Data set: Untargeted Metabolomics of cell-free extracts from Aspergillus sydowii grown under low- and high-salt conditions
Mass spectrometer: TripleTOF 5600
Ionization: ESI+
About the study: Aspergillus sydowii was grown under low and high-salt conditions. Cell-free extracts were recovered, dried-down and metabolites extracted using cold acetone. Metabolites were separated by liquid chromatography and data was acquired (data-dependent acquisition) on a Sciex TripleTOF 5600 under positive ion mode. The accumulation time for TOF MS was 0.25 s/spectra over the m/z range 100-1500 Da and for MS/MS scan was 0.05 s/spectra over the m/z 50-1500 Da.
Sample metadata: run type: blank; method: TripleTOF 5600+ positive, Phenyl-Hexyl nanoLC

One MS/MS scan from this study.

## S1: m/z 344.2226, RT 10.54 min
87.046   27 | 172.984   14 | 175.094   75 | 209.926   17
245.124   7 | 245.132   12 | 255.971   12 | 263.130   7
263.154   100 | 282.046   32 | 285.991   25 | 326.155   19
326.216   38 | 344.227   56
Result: Losses from the precursor: H2O to 326.216. Small ions: 87.046 C4H7O2+.
